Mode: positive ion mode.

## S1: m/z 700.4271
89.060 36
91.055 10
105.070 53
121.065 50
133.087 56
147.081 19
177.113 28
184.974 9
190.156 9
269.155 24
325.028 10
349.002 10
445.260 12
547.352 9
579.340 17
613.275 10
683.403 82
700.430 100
By mass alone: 91.055 C7H7+, 89.060 C4H9O2+. Often a marker: 89.060 (polyethylene glycol unit); isomers are possible. RT 14.3 min.

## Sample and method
Organism or sample type: Escherichia coli
Acquired on: Orbitrap Fusion Lumos
Preparation in this study: Culture extracted with methanol-water (4:1); reverse phase C18 LC-MS/MS, positive electrospray, Orbitrap Fusion Lumos.
Method: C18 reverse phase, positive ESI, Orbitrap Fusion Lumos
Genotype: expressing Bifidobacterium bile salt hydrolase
Strain: BL21(DE3)
Treatment: cholic acid and deoxycholic acid
Extract: methanol-water (4:1)
Bile acid set: unconjugated (CD)
Material: bacterial culture
Dataset: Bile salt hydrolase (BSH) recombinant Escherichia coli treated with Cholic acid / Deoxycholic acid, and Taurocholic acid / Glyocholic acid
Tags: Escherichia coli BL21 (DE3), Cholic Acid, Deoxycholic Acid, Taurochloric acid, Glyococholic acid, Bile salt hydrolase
